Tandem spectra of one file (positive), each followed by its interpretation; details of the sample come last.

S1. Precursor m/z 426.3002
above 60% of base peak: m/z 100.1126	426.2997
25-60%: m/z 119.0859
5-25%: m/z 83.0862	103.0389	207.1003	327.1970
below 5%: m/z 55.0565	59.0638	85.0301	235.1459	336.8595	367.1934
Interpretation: Best ion formula, uncertain: C27H40NO3+. Estimated probability 0.85. Eluted at 94 s.

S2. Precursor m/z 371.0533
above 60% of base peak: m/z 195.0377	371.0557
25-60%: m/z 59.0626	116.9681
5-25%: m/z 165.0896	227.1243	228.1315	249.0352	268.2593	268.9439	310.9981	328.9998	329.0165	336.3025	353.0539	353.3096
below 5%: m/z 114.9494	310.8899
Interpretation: Reads as metal adduct ion. This scan alone may not settle the call. Estimated probability 0.75. Eluted at 93 s.

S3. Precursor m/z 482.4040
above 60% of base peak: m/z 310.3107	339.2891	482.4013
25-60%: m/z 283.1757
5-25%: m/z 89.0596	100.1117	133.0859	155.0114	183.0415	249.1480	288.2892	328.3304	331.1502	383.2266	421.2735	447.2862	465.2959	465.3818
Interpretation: Best ion formula, uncertain: C25H56NO7+. This spectrum alone may not be enough to confirm it. Eluted at 95 s.

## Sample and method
Species: Mus musculus
Study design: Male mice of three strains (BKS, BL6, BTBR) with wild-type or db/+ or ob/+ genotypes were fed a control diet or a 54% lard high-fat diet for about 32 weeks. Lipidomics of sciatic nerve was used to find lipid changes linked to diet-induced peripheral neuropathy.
Material: sciatic nerve
Method: QTOF positive mode
Time: 36 weeks of age
Genotype: wild type
Treatment: high-fat diet (54% kcal lard)
Strain: BKS (C57BLKS/J)
Title: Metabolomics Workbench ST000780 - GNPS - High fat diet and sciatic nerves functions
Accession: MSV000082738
